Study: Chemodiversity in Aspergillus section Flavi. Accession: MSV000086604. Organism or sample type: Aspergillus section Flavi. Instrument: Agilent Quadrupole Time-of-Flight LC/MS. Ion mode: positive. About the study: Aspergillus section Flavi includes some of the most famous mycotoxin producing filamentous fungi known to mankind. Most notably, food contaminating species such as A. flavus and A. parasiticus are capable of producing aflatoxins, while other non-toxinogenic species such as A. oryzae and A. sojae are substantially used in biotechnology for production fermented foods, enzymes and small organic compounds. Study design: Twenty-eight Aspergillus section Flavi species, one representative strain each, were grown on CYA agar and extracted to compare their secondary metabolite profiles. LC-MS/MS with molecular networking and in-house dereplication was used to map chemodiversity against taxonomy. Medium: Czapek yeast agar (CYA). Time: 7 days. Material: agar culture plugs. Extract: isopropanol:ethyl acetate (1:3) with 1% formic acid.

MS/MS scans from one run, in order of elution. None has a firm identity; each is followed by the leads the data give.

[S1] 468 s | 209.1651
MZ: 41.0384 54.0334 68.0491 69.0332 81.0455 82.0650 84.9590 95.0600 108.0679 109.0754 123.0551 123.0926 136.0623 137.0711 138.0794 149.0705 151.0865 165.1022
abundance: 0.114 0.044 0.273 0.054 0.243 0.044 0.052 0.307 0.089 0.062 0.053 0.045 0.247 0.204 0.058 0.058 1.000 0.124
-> Likely formula C12H20N2O ([M+H]+, ion C12H21N2O+). Class: Diazines. Estimated probability 0.76.
Annotated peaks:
  41.0384 C3H5+
  54.0334 C3H4N+
  68.0491 C4H6N+
  69.0332 C4H5O+
  81.0455 C4H5N2+
  82.0650 C5H8N+
  95.0600 C5H7N2+
  109.0754 C6H9N2+
  123.0551 C6H7N2O+
  137.0711 C7H9N2O+
  151.0865 C8H11N2O+
  165.1022 C9H13N2O+
Possible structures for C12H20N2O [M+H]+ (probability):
  5-Isobutyl-2-isopropyl-3-methoxypyrazine, COc1nc(CC(C)C)cnc1C(C)C 0.13
  Deoxyaspergillic acid, CCC(C)c1cnc(CC(C)C)c(=O)[nH]1 0.08
  5-sec-Butyl-2-isopropyl-3-methoxypyrazine, CCC(C)c1cnc(C(C)C)c(OC)n1 0.08
  3,6-Di-sec-butyl-2(1H)-pyrazinone, CCC(C)c1cnc(C(C)CC)c(=O)[nH]1 0.07
  something else 0.64

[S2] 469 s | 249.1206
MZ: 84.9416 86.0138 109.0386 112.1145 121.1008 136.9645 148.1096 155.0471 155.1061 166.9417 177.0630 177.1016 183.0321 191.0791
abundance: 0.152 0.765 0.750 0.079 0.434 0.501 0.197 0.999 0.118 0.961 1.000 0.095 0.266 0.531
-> Tentative composition C11H18N2NaO3+. Estimated probability 0.65.
Annotated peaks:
  109.0386 C5H5N2O+
  121.1008 C9H13+
  148.1096 C8H15NNa+
  155.1061 C9H15O2+
  177.0630 C7H10N2NaO2+
  177.1016 C10H13N2O+
  191.0791 C8H12N2NaO2+

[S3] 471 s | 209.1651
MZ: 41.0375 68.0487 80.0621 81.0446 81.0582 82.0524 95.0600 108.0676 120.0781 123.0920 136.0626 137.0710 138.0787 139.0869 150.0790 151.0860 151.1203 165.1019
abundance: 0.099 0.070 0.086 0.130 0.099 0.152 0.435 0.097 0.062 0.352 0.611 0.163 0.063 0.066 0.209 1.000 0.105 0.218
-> Likely formula C12H20N2O ([M+H]+, ion C12H21N2O+). Class: Diazines. Estimated probability 0.75.
Annotated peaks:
  41.0375 C3H5+
  68.0487 C4H6N+
  81.0446 C4H5N2+
  95.0600 C5H7N2+
  123.0920 C7H11N2+
  137.0710 C7H9N2O+
  139.0869 C7H11N2O+
  151.0860 C8H11N2O+
  165.1019 C9H13N2O+
Possible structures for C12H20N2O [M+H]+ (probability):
  5-Isobutyl-2-isopropyl-3-methoxypyrazine, COc1nc(CC(C)C)cnc1C(C)C 0.13
  Deoxyaspergillic acid, CCC(C)c1cnc(CC(C)C)c(=O)[nH]1 0.08
  5-sec-Butyl-2-isopropyl-3-methoxypyrazine, CCC(C)c1cnc(C(C)C)c(OC)n1 0.08
  3,6-Di-sec-butyl-2(1H)-pyrazinone, CCC(C)c1cnc(C(C)CC)c(=O)[nH]1 0.07
  something else 0.64

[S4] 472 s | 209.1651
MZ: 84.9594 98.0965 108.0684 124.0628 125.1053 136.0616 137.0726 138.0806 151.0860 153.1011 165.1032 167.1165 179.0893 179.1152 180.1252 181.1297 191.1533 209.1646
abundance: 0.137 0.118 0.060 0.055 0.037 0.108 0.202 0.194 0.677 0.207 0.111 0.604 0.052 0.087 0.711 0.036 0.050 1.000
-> Likely formula C12H20N2O ([M+H]+, ion C12H21N2O+). Class: Diazines. This scan alone may not settle the call. Estimated probability 0.72.
Annotated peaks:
  98.0965 C6H12N+
  151.0860 C8H11N2O+
  153.1011 C8H13N2O+
  180.1252 C10H16N2O+•
  191.1533 C12H19N2+
  209.1646 C12H21N2O+ (precursor)
Possible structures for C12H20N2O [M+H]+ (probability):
  5-Isobutyl-2-isopropyl-3-methoxypyrazine, COc1nc(CC(C)C)cnc1C(C)C 0.10
  Deoxyaspergillic acid, CCC(C)c1cnc(CC(C)C)c(=O)[nH]1 0.06
  5-sec-Butyl-2-isopropyl-3-methoxypyrazine, CCC(C)c1cnc(C(C)C)c(OC)n1 0.06
  3,6-Di-sec-butyl-2(1H)-pyrazinone, CCC(C)c1cnc(C(C)CC)c(=O)[nH]1 0.05
  something else 0.73

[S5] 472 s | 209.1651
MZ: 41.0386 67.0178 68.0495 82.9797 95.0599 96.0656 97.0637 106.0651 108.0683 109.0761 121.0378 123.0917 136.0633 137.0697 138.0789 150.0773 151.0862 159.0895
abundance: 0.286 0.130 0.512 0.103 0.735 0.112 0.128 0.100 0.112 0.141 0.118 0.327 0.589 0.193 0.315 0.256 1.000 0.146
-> Likely formula C12H20N2O ([M+H]+, ion C12H21N2O+). Class: Diazines. Estimated probability 0.74.
Annotated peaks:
  41.0386 C3H5+
  67.0178 C4H3O+
  68.0495 C4H6N+
  95.0599 C5H7N2+
  97.0637 C6H9O+
  106.0651 C7H8N+
  108.0683 C6H8N2+•
  109.0761 C6H9N2+
  123.0917 C7H11N2+
  137.0697 C7H9N2O+
  138.0789 C7H10N2O+•
  151.0862 C8H11N2O+
Possible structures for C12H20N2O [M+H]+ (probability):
  5-Isobutyl-2-isopropyl-3-methoxypyrazine, COc1nc(CC(C)C)cnc1C(C)C 0.13
  Deoxyaspergillic acid, CCC(C)c1cnc(CC(C)C)c(=O)[nH]1 0.08
  5-sec-Butyl-2-isopropyl-3-methoxypyrazine, CCC(C)c1cnc(C(C)C)c(OC)n1 0.08
  3,6-Di-sec-butyl-2(1H)-pyrazinone, CCC(C)c1cnc(C(C)CC)c(=O)[nH]1 0.07
  something else 0.64

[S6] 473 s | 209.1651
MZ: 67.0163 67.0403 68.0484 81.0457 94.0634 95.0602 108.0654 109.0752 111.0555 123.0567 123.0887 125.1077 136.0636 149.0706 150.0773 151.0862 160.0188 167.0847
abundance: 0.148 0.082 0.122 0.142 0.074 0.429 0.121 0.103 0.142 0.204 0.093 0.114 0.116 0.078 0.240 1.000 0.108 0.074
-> Likely formula C12H20N2O ([M+H]+, ion C12H21N2O+). Class: Diazines. This scan alone may not settle the call. Estimated probability 0.90.
Annotated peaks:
  68.0484 C4H6N+
  95.0602 C5H7N2+
  109.0752 C6H9N2+
  111.0555 C5H7N2O+
  125.1077 C7H13N2+
  151.0862 C8H11N2O+
Possible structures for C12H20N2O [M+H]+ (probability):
  3,6-Di-sec-butyl-2(1H)-pyrazinone, CCC(C)c1cnc(C(C)CC)c(=O)[nH]1 0.13
  5-sec-Butyl-2-isopropyl-3-methoxypyrazine, CCC(C)c1cnc(C(C)C)c(OC)n1 0.06
  Deoxyaspergillic acid, CCC(C)c1cnc(CC(C)C)c(=O)[nH]1 0.05
  5-Isobutyl-2-isopropyl-3-methoxypyrazine, COc1nc(CC(C)C)cnc1C(C)C 0.03
  something else 0.73

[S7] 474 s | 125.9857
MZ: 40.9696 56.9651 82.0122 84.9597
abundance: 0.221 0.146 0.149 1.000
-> Reads as inorganic or metal-containing ion. Estimated probability 0.80.

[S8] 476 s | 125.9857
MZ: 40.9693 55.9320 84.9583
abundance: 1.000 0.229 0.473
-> Reads as inorganic or metal-containing ion. Estimated probability 0.80.

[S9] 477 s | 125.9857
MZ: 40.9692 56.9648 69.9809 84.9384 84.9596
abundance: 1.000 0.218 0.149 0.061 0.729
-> Reads as inorganic or metal-containing ion. Estimated probability 0.80.

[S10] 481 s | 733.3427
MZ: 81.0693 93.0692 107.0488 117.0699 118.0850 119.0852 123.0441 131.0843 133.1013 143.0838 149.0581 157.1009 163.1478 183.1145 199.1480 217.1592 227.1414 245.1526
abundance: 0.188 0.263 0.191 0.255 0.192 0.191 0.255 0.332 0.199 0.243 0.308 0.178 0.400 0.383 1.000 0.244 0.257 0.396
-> Composition C38H53O14+; not identified further. This scan alone may not settle the call. Estimated probability 0.97.
Annotated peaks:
  81.0693 C6H9+
  93.0692 C7H9+
  107.0488 C7H7O+
  117.0699 C9H9+
  119.0852 C9H11+
  123.0441 C7H7O2+
  131.0843 C10H11+
  133.1013 C10H13+
  157.1009 C12H13+
  163.1478 C12H19+
  199.1480 C15H19+
  217.1592 C15H21O+
  227.1414 C16H19O+
  245.1526 C16H21O2+

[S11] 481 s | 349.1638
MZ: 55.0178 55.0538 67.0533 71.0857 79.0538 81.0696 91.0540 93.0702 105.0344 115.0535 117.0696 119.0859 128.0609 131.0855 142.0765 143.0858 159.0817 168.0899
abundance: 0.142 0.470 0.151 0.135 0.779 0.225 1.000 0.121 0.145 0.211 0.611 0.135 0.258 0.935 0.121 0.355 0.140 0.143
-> Tentative composition C19H25O6+. Estimated probability 0.76.
Annotated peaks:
  55.0178 C3H3O+
  55.0538 C4H7+
  67.0533 C5H7+
  71.0857 C5H11+
  79.0538 C6H7+
  81.0696 C6H9+
  91.0540 C7H7+
  93.0702 C7H9+
  115.0535 C9H7+
  117.0696 C9H9+
  119.0859 C9H11+
  128.0609 C10H8+•
  131.0855 C10H11+
  142.0765 C11H10+•
  143.0858 C11H11+

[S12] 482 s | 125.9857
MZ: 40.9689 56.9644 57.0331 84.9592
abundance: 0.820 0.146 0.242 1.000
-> Reads as inorganic or metal-containing ion. Estimated probability 0.80.

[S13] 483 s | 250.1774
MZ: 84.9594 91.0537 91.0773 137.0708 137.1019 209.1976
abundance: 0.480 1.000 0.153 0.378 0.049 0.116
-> Composition C13H25NNaO2+; not identified further. Another ion of the same compound would help confirm this. Some main peaks are unassigned, so the spectrum may be mixed.

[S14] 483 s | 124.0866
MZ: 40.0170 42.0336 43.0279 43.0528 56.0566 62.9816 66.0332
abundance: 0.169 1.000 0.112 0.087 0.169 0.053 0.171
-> Likely formula C6H9N3 ([M+H]+, ion C6H10N3+). Estimated probability 0.89.
Annotated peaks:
  42.0336 C2H4N+
  66.0332 C4H4N+
Possible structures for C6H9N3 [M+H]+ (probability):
  2-amino-4,6-dimethylpyrimidine, Cc1cc(C)nc(N)n1 0.33
  2,4,6-trimethyl-1,3,5-triazine, Cc1nc(C)nc(C)n1 0.06
  2,5-dimethylpyrimidin-4-amine, Cc1ncc(C)c(N)n1 0.05
  something else 0.56

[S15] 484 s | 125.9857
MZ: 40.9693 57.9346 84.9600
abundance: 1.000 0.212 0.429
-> Reads as inorganic or metal-containing ion. This scan alone may not settle the call. Estimated probability 0.78.

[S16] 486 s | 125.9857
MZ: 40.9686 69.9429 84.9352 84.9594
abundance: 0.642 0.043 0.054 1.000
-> Reads as inorganic or metal-containing ion. This scan alone may not settle the call. Estimated probability 0.77.

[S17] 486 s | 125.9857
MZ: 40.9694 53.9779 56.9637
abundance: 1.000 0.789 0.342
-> Reads as inorganic or metal-containing ion. Estimated probability 0.80.

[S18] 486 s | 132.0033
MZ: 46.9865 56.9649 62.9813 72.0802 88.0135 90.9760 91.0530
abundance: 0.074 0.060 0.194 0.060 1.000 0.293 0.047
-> Reads as inorganic or metal-containing ion. This scan alone may not settle the call. Estimated probability 0.78.

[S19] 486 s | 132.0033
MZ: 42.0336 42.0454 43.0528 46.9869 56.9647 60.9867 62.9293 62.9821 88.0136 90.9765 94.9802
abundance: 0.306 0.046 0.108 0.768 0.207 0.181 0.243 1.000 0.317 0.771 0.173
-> Reads as inorganic or metal-containing ion. Estimated probability 0.80.

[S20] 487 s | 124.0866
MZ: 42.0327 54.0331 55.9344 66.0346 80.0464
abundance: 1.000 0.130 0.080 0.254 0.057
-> Likely formula C6H9N3 ([M+H]+, ion C6H10N3+). This scan alone may not settle the call. Estimated probability 0.93.
Annotated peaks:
  42.0327 C2H4N+
  54.0331 C3H4N+
  66.0346 C4H4N+
Possible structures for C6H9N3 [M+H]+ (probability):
  2,4,6-trimethyl-1,3,5-triazine, Cc1nc(C)nc(C)n1 0.14
  Cyanomethine, Cc1cc(N)nc(C)n1 0.08
  2,5-dimethylpyrimidin-4-amine, Cc1ncc(C)c(N)n1 0.03
  something else 0.75

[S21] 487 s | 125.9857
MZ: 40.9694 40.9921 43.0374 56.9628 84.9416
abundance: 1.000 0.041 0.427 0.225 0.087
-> Reads as inorganic or metal-containing ion. This scan alone may not settle the call. Estimated probability 0.78.

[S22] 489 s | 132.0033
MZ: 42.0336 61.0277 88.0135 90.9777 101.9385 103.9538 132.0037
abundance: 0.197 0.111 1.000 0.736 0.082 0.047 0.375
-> Reads as inorganic or metal-containing ion. This scan alone may not settle the call. Estimated probability 0.78.

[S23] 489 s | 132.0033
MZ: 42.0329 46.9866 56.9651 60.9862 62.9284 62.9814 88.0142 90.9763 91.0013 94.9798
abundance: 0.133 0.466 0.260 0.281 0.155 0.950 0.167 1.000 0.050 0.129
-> Reads as inorganic or metal-containing ion. Estimated probability 0.80.

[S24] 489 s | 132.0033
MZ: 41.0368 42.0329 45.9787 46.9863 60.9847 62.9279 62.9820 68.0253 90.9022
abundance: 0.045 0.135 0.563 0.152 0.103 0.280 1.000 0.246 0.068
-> Reads as inorganic or metal-containing ion. Estimated probability 0.80.

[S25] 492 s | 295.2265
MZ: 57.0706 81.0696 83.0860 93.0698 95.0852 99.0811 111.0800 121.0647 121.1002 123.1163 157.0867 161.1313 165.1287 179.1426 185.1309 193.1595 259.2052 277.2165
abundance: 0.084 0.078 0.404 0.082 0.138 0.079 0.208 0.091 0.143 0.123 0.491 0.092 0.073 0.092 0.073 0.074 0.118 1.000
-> Likely formula C18H30O3 ([M+H]+, ion C18H31O3+). Estimated probability 0.84.
Annotated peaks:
  57.0706 C4H9+
  81.0696 C6H9+
  83.0860 C6H11+
  93.0698 C7H9+
  95.0852 C7H11+
  99.0811 C6H11O+
  111.0800 C7H11O+
  121.0647 C8H9O+
  121.1002 C9H13+
  123.1163 C9H15+
  161.1313 C12H17+
  179.1426 C12H19O+
  259.2052 C18H27O+
  277.2165 C18H29O2+
